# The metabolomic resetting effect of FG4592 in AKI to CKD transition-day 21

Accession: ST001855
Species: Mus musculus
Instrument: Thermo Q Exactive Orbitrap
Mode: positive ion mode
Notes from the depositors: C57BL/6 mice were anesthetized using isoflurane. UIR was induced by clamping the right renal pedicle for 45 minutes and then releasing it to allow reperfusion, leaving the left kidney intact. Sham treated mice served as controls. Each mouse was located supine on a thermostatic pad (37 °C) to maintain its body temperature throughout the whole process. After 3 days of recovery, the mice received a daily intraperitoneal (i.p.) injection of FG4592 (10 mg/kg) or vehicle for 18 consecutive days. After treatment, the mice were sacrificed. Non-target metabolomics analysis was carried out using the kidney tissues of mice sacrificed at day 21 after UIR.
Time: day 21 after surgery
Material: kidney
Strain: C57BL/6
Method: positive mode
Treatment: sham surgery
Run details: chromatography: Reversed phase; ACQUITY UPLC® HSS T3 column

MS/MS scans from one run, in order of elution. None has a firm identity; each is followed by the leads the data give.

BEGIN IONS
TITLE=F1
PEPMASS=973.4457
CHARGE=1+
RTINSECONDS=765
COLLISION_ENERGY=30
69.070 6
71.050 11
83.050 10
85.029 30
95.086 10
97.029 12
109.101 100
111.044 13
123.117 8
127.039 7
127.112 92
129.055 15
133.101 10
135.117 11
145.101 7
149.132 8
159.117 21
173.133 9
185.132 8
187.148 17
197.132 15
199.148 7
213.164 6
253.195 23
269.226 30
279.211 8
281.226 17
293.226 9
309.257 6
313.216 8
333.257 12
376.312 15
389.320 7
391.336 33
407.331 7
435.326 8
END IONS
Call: By mass alone: 173.133 C13H17+, 159.117 C12H15+, 149.132 C11H17+, 145.101 C11H13+, 135.117 C10H15+, 133.101 C10H13+, 129.055 C6H9O3+, 127.112 C8H15O+, 127.039 C6H7O3+, 123.117 C9H15+, 111.044 C6H7O2+, 109.101 C8H13+, 97.029 C5H5O2+, 95.086 C7H11+, 85.029 C4H5O2+, 83.050 C5H7O+, 71.050 C4H7O+, 69.070 C5H9+.

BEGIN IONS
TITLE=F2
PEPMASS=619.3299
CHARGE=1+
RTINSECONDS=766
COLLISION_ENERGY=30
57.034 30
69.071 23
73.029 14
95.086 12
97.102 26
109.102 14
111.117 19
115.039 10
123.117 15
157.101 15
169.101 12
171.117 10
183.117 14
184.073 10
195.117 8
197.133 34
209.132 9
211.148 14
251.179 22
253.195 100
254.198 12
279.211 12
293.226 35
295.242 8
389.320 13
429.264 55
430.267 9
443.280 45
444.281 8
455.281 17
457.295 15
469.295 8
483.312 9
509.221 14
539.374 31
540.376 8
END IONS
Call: Ranked ion formulas (unconfirmed): C34H51O8S+ (score 0.43, explains 95%). Mass differences fit SO3 to 539.374. By mass alone: 169.101 C13H13+, 157.101 C12H13+, 123.117 C9H15+, 115.039 C5H7O3+, 111.117 C8H15+, 109.102 C8H13+, 97.102 C7H13+, 95.086 C7H11+, 73.029 C3H5O2+, 69.071 C5H9+.

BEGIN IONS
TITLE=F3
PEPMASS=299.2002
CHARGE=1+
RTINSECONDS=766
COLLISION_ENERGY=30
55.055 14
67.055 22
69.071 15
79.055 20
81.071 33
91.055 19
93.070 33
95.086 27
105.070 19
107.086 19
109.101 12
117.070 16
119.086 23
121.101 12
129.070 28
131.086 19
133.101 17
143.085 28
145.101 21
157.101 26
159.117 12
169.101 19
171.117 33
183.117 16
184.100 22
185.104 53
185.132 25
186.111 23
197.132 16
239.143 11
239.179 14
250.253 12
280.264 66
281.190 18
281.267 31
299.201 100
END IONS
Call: The ion is C20H27O2+.
Assigned peaks: 55.055 C4H7+; 67.055 C5H7+; 69.071 C5H9+; 79.055 C6H7+; 81.071 C6H9+; 91.055 C7H7+; 93.070 C7H9+; 95.086 C7H11+; 105.070 C8H9+; 107.086 C8H11+; 109.101 C8H13+; 117.070 C9H9+; 119.086 C9H11+; 121.101 C9H13+; 129.070 C10H9+; 131.086 C10H11+; 133.101 C10H13+; 143.085 C11H11+; 145.101 C11H13+; 157.101 C12H13+; 159.117 C12H15+; 169.101 C13H13+; 171.117 C13H15+; 183.117 C14H15+; 185.132 C14H17+; 197.132 C15H17+; 239.143 C17H19O+ (C3H8O lost); 281.190 C20H25O+ (H2O lost); 299.201 C20H27O2+ (precursor)

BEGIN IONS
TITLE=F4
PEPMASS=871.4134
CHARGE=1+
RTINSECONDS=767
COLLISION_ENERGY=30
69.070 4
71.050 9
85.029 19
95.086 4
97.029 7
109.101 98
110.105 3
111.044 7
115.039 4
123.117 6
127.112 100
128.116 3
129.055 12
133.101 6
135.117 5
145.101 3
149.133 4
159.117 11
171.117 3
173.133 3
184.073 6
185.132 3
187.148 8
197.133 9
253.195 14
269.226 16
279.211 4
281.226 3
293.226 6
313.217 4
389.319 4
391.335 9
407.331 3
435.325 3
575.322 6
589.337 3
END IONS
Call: By mass alone: 159.117 C12H15+, 135.117 C10H15+, 133.101 C10H13+, 129.055 C6H9O3+, 127.112 C8H15O+, 123.117 C9H15+, 111.044 C6H7O2+, 109.101 C8H13+, 97.029 C5H5O2+, 85.029 C4H5O2+, 71.050 C4H7O+.

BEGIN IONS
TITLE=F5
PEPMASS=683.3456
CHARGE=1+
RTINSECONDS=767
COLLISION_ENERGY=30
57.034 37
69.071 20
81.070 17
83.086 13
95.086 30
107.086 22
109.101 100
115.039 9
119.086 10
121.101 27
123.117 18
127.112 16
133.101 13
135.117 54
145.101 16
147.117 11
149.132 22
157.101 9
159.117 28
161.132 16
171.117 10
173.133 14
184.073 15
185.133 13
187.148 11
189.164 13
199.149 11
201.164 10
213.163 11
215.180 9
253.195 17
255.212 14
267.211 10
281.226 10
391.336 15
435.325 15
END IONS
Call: By mass alone: 173.133 C13H17+, 171.117 C13H15+, 161.132 C12H17+, 159.117 C12H15+, 157.101 C12H13+, 149.132 C11H17+, 147.117 C11H15+, 145.101 C11H13+, 135.117 C10H15+, 133.101 C10H13+, 127.112 C8H15O+, 123.117 C9H15+, 121.101 C9H13+, 119.086 C9H11+, 115.039 C5H7O3+, 109.101 C8H13+, 107.086 C8H11+, 95.086 C7H11+, 83.086 C6H11+, 81.070 C6H9+, 69.071 C5H9+.

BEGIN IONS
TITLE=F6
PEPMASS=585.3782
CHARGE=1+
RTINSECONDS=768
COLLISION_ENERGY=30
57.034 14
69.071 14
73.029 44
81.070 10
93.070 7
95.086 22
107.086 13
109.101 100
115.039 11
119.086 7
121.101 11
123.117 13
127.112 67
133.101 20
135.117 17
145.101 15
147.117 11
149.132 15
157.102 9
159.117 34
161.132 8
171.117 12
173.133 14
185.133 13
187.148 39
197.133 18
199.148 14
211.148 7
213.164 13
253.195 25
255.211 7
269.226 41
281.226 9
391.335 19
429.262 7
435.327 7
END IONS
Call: Tentative composition C35H53O7+.
Assigned peaks: 57.034 C3H5O+; 69.071 C5H9+; 73.029 C3H5O2+; 81.070 C6H9+; 93.070 C7H9+; 95.086 C7H11+; 107.086 C8H11+; 109.101 C8H13+; 115.039 C5H7O3+; 119.086 C9H11+; 121.101 C9H13+; 123.117 C9H15+; 127.112 C8H15O+; 133.101 C10H13+; 135.117 C10H15+; 145.101 C11H13+; 147.117 C11H15+; 149.132 C11H17+; 157.102 C12H13+; 159.117 C12H15+; 161.132 C12H17+; 171.117 C13H15+; 173.133 C13H17+; 185.133 C14H17+; 187.148 C14H19+; 197.133 C15H17+; 199.148 C15H19+; 211.148 C16H19+; 213.164 C16H21+; 253.195 C19H25+; 255.211 C19H27+; 269.226 C20H29+; 391.335 C29H43+; 435.327 C30H43O2+

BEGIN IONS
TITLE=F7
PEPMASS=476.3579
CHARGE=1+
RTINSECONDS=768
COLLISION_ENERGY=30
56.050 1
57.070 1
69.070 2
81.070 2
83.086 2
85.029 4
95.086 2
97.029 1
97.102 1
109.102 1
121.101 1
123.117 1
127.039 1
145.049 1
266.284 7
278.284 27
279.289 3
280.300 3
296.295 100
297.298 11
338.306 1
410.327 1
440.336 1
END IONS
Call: Tentative composition C25H50NO7+.
Assigned peaks: 266.284 C18H36N+; 278.284 C19H36N+; 296.295 C19H38NO+

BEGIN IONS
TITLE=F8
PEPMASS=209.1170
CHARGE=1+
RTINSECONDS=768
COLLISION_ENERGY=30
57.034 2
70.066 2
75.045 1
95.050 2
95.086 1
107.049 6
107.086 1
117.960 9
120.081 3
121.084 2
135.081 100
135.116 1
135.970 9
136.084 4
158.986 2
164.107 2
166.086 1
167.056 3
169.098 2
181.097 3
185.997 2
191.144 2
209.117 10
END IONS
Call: The ion is C12H17O3+. A better scan would help confirm this.
Assigned peaks: 107.049 C7H7O+; 135.081 C9H11O+ (C3H6O2 lost); 209.117 C12H17O3+ (precursor)

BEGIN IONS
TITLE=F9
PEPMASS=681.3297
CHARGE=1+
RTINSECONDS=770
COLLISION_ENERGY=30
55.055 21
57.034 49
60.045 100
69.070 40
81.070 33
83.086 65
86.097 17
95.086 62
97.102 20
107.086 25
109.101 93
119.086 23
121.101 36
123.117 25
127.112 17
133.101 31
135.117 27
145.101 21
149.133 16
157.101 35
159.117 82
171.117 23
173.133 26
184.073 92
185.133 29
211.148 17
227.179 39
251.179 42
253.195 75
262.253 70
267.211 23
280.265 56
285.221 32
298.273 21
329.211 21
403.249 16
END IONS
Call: By mass alone: 173.133 C13H17+, 171.117 C13H15+, 159.117 C12H15+, 157.101 C12H13+, 149.133 C11H17+, 145.101 C11H13+, 135.117 C10H15+, 133.101 C10H13+, 127.112 C8H15O+, 123.117 C9H15+, 121.101 C9H13+, 119.086 C9H11+, 109.101 C8H13+, 107.086 C8H11+, 97.102 C7H13+, 95.086 C7H11+, 86.097 C5H12N+, 83.086 C6H11+, 81.070 C6H9+, 69.070 C5H9+, 55.055 C4H7+.

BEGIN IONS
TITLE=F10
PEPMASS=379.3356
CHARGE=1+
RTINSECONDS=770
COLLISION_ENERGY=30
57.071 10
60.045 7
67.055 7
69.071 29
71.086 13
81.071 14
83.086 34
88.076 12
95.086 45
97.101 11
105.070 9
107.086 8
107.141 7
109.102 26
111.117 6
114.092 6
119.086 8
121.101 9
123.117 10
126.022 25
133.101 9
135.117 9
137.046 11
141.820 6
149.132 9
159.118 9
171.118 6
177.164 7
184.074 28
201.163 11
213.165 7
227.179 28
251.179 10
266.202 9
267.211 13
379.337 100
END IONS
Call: By mass alone: 171.118 C13H15+, 159.118 C12H15+, 137.046 C5H5N4O+, 133.101 C10H13+, 123.117 C9H15+, 121.101 C9H13+, 119.086 C9H11+, 111.117 C8H15+, 109.102 C8H13+, 107.086 C8H11+, 105.070 C8H9+, 97.101 C7H13+, 95.086 C7H11+, 88.076 C4H10NO+, 83.086 C6H11+, 81.071 C6H9+, 71.086 C5H11+, 69.071 C5H9+.

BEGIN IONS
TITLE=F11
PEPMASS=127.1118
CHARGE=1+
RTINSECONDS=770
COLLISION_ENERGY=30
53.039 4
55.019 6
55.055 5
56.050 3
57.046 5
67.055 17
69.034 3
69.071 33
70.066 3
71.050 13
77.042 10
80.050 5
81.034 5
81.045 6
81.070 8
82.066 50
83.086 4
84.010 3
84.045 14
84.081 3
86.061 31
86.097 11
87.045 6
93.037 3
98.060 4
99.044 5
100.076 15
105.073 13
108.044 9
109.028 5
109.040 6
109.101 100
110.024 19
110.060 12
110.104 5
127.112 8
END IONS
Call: Mass differences fit H2O to 109.101. By mass alone: 109.101 C8H13+, 86.097 C5H12N+, 82.066 C5H8N+, 81.070 C6H9+, 71.050 C4H7O+, 69.071 C5H9+, 67.055 C5H7+. The spectrum may be mixed.

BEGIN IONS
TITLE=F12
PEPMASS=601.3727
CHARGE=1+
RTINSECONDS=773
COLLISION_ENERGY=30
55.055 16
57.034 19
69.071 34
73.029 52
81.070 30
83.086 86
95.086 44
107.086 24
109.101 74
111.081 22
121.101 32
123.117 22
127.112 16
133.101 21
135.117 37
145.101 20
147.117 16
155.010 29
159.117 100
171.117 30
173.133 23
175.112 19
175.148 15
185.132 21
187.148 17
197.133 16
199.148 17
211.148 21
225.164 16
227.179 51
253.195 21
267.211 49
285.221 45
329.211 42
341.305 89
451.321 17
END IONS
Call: Tentative composition C35H53O8+.
Assigned peaks: 55.055 C4H7+; 57.034 C3H5O+; 69.071 C5H9+; 73.029 C3H5O2+; 81.070 C6H9+; 83.086 C6H11+; 95.086 C7H11+; 107.086 C8H11+; 109.101 C8H13+; 111.081 C7H11O+; 121.101 C9H13+; 123.117 C9H15+; 127.112 C8H15O+; 133.101 C10H13+; 135.117 C10H15+; 145.101 C11H13+; 147.117 C11H15+; 159.117 C12H15+; 171.117 C13H15+; 173.133 C13H17+; 175.112 C12H15O+; 175.148 C13H19+; 185.132 C14H17+; 187.148 C14H19+; 197.133 C15H17+; 199.148 C15H19+; 211.148 C16H19+; 225.164 C17H21+; 227.179 C17H23+; 253.195 C19H25+; 267.211 C20H27+; 329.211 C21H29O3+; 341.305 C21H41O3+; 451.321 C30H43O3+

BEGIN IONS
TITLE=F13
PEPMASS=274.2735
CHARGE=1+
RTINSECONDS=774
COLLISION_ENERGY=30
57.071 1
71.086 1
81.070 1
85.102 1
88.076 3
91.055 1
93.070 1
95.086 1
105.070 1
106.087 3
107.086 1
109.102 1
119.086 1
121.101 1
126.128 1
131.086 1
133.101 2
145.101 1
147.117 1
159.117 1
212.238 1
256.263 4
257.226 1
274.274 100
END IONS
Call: The ion is C16H36NO2+. Class: Fatty Acyls.
Assigned peaks: 57.071 C4H9+; 71.086 C5H11+; 81.070 C6H9+; 85.102 C6H13+; 93.070 C7H9+; 95.086 C7H11+; 107.086 C8H11+; 109.102 C8H13+; 121.101 C9H13+; 212.238 C14H30N+ (C2H6O2 lost); 274.274 C16H36NO2+ (precursor)

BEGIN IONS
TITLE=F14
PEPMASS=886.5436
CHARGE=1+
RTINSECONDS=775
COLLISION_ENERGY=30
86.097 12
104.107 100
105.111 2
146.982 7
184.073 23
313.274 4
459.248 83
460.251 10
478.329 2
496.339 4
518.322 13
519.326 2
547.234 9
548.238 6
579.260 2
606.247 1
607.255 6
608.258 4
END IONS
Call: By mass alone: 104.107 C5H14NO+, 86.097 C5H12N+. Often a marker: 104.107 (choline); isomers are possible.

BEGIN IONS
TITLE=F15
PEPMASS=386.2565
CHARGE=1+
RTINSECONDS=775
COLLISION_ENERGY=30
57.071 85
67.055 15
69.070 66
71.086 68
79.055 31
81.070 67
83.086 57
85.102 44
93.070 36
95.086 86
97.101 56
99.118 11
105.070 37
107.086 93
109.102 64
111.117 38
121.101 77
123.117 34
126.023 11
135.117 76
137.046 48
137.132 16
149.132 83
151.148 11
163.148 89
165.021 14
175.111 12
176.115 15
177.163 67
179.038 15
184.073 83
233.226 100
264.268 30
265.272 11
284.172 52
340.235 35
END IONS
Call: By mass alone: 163.148 C12H19+, 149.132 C11H17+, 137.132 C10H17+, 137.046 C5H5N4O+, 135.117 C10H15+, 123.117 C9H15+, 121.101 C9H13+, 111.117 C8H15+, 109.102 C8H13+, 107.086 C8H11+, 105.070 C8H9+, 99.118 C7H15+, 97.101 C7H13+, 95.086 C7H11+, 93.070 C7H9+, 85.102 C6H13+, 83.086 C6H11+, 81.070 C6H9+, 79.055 C6H7+, 71.086 C5H11+, 69.070 C5H9+, 67.055 C5H7+, 57.071 C4H9+.

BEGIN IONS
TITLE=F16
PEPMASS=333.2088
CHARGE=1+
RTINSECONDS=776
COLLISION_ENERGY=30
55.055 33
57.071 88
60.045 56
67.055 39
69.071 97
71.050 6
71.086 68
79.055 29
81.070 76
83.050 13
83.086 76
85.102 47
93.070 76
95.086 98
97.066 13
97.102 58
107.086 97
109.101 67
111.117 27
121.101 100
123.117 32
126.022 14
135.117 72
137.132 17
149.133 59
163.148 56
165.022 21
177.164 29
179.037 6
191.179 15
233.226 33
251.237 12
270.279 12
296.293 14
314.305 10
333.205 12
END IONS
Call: By mass alone: 163.148 C12H19+, 149.133 C11H17+, 137.132 C10H17+, 135.117 C10H15+, 123.117 C9H15+, 121.101 C9H13+, 111.117 C8H15+, 109.101 C8H13+, 107.086 C8H11+, 97.102 C7H13+, 97.066 C6H9O+, 95.086 C7H11+, 93.070 C7H9+, 85.102 C6H13+, 83.086 C6H11+, 83.050 C5H7O+, 81.070 C6H9+, 79.055 C6H7+, 71.086 C5H11+, 71.050 C4H7O+, 69.071 C5H9+, 67.055 C5H7+.
